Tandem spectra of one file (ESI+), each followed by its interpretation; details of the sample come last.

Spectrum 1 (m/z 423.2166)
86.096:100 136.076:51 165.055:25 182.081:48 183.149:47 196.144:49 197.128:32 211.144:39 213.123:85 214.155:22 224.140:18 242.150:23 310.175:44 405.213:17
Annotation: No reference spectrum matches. No formula scored well. Small ions: 86.096 C5H12N+. Often a marker: 86.096 (leucine or isoleucine immonium); isomers are possible. Eluted at 1.8 min.

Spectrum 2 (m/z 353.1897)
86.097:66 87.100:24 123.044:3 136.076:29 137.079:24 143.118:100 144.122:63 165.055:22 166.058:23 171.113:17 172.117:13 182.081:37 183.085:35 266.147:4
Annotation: Ion formula probably C17H26N3O5+. The selected precursor is its M+1 isotope peak. Eluted at 1.8 min.

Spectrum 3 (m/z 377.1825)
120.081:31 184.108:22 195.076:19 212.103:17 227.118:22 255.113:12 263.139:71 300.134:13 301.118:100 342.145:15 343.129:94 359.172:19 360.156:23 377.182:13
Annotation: [M+H]+ of C18H24N4O5; a weak lead is Asn-Pro-Phe, NC(=O)CC(N)C(=O)N1CCCC1C(=O)NC(Cc1ccccc1)C(=O)O or something close to it. Eluted at 1.8 min.
Peaks: 377.182 C18H25N4O5+ (precursor); 360.156 C18H22N3O5+ loss of NH3; 359.172 C18H23N4O4+ loss of H2O; 342.145 C18H20N3O4+ loss of H2O + NH3; 301.118 C16H17N2O4+ loss of C2H8N2O; 300.134 C16H18N3O3+ loss of C2H7NO2; 263.139 C14H19N2O3+; 255.113 C15H15N2O2+; 227.118 C14H15N2O+; 212.103 C9H14N3O3+; 195.076 C9H11N2O3+; 184.108 C8H14N3O2+; 120.081 C8H10N+
Chance of each structure for C18H24N4O5 [M+H]+: Asn-Pro-Phe, NC(=O)CC(N)C(=O)N1CCCC1C(=O)NC(Cc1ccccc1)C(=O)O (60%); not listed (40%)

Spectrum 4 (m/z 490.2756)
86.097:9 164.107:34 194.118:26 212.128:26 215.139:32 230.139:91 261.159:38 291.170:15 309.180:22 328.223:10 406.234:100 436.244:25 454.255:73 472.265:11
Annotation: Ion C22H40N3O9+, likely [M+H]+ of C22H39N3O9; structure open. Likely class: Carboxylic acids and derivatives. Eluted at 1.9 min.
Peaks: 472.265 C22H38N3O8+ loss of H2O; 454.255 C22H36N3O7+ loss of 2 H2O; 436.244 C22H34N3O6+ loss of 3 H2O; 406.234 C21H32N3O5+ loss of CH8O4; 328.223 C16H30N3O4+; 309.180 C16H25N2O4+; 261.159 C15H21N2O2+; 230.139 C11H20NO4+; 215.139 C10H19N2O3+; 212.128 C11H18NO3+; 194.118 C11H16NO2+; 164.107 C10H14NO+; 86.097 C5H12N+

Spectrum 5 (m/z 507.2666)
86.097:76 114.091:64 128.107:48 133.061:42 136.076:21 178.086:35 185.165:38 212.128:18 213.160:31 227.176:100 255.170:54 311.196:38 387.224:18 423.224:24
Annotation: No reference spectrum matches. No formula scored well. Small ions: 86.097 C5H12N+. Often a marker: 86.097 (leucine or isoleucine immonium); isomers are possible. Eluted at 1.9 min.

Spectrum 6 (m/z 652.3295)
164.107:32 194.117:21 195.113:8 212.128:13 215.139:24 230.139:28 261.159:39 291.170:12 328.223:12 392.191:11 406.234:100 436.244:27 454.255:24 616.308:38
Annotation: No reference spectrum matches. No formula scored well. Neutral losses: 2 H2O to 616.308, C12H20O10 to 328.223. Eluted at 1.9 min.

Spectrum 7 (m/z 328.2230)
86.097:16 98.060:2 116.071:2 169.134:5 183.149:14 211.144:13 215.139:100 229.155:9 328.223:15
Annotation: [M+H]+ of C16H29N3O4; a weak lead is CCC(C)C(NC(=O)C1CCCN1C(=O)C(N)C(C)C)C(=O)O or something close to it. Eluted at 1.9 min.
Peaks: 328.223 C16H30N3O4+ (precursor); 229.155 C11H21N2O3+ loss of C5H9NO; 215.139 C10H19N2O3+; 211.144 C11H19N2O2+; 183.149 C10H19N2O+; 169.134 C9H17N2O+; 86.097 C5H12N+
Chance of each structure for C16H29N3O4 [M+H]+: Ile-Pro-Val, CCC(C)C(N)C(=O)N1CCCC1C(=O)NC(C(=O)O)C(C)C (28%); Leu-Pro-Val, CC(C)CC(N)C(=O)N1CCCC1C(=O)NC(C(=O)O)C(C)C (14%); Diprotin B, CC(C)CC(NC(=O)C1CCCN1C(=O)C(N)C(C)C)C(=O)O (8%); CCC(C)C(NC(=O)C1CCCN1C(=O)C(N)C(C)C)C(=O)O (6%); not listed (44%)

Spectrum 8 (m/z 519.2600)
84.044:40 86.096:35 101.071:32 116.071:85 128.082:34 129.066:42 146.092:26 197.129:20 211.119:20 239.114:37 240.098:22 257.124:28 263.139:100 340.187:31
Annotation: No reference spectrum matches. Ranked ion formulas (unconfirmed): C29H35N4O5+, score 0.19. Small ions: 129.066 C5H9N2O2+, 116.071 C5H10NO2+, 101.071 C4H9N2O+, 86.096 C5H12N+, 84.044 C4H6NO+. Often a marker: 86.096 (leucine or isoleucine immonium), 84.044 (glutamate or glutamine fragment); isomers are possible. Eluted at 1.9 min.

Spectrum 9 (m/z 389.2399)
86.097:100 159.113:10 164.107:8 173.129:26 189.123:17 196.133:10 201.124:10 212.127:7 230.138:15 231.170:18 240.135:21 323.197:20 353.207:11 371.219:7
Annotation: Ion C17H33N4O6+, likely [M+H]+ of C17H32N4O6; structure open. Eluted at 1.9 min.
Peaks: 240.135 C11H18N3O3+; 231.170 C11H23N2O3+; 230.138 C11H20NO4+; 201.124 C9H17N2O3+; 196.133 C11H18NO2+; 189.123 C8H17N2O3+; 173.129 C8H17N2O2+; 164.107 C10H14NO+; 159.113 C7H15N2O2+; 86.097 C5H12N+

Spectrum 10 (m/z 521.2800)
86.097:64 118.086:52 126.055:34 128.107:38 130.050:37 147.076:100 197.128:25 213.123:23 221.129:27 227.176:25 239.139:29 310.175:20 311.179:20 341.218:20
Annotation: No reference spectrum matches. No formula scored well. Neutral losses: C6H12O6 to 341.218. Small ions: 147.076 C5H11N2O3+, 130.050 C5H8NO3+, 118.086 C5H12NO2+, 86.097 C5H12N+. Often a marker: 86.097 (leucine or isoleucine immonium); isomers are possible. Eluted at 1.9 min.

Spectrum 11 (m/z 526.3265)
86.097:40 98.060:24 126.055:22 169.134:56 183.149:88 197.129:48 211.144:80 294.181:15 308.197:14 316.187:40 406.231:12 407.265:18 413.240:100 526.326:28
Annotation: Ion C25H44N5O7+, likely [M+H]+ of C25H43N5O7; structure open. This scan alone may not settle the call. Eluted at 1.9 min.
Peaks: 526.326 C25H44N5O7+ (precursor); 413.240 C19H33N4O6+; 407.265 C21H35N4O4+; 316.187 C14H26N3O5+; 308.197 C16H26N3O3+; 294.181 C15H24N3O3+; 211.144 C11H19N2O2+; 197.129 C10H17N2O2+; 183.149 C10H19N2O+; 169.134 C9H17N2O+; 126.055 C6H8NO2+; 98.060 C5H8NO+; 86.097 C5H12N+

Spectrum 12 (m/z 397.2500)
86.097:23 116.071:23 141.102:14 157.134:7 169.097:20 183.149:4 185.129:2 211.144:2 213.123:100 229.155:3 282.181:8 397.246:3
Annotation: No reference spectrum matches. Ranked ion formulas (unconfirmed): C24H33N2O3+, score 0.17. Small ions: 116.071 C5H10NO2+, 86.097 C5H12N+. Often a marker: 86.097 (leucine or isoleucine immonium); isomers are possible. Eluted at 1.9 min.

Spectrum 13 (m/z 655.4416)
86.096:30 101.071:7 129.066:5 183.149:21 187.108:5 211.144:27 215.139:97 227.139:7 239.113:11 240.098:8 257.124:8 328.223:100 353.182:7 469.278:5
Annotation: Possibly a dimer of the ion at 328.223. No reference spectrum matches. No formula scored well. Small ions: 129.066 C5H9N2O2+, 101.071 C4H9N2O+, 86.096 C5H12N+. Often a marker: 86.096 (leucine or isoleucine immonium); isomers are possible. Eluted at 1.9 min.

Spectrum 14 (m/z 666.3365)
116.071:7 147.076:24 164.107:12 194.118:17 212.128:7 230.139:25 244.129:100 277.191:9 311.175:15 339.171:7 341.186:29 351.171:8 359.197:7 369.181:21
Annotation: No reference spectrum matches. No formula scored well. Small ions: 147.076 C5H11N2O3+, 116.071 C5H10NO2+. Eluted at 2.0 min.

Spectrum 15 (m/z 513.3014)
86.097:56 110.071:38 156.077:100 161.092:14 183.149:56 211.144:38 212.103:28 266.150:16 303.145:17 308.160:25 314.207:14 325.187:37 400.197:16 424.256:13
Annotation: Ion formula probably C23H41N6O7+. This scan alone may not settle the call. Eluted at 2.0 min.
Peaks: 424.256 C20H34N5O5+ loss of C3H7NO2; 400.197 C20H26N5O4+; 325.187 C15H25N4O4+; 314.207 C15H28N3O4+; 308.160 C15H22N3O4+; 303.145 C14H23O7+; 266.150 C13H20N3O3+; 212.103 C9H14N3O3+; 211.144 C11H19N2O2+; 183.149 C10H19N2O+; 161.092 C6H13N2O3+; 156.077 C6H10N3O2+; 110.071 C5H8N3+; 86.097 C5H12N+

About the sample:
Sample origin: Zea mays
Instrument: Q-Exactive
Preparation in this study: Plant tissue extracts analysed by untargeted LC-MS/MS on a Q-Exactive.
Material: seed
Treatment: uninoculated control
Time: time point T4
Dataset: Corn Time Laps II
Accession: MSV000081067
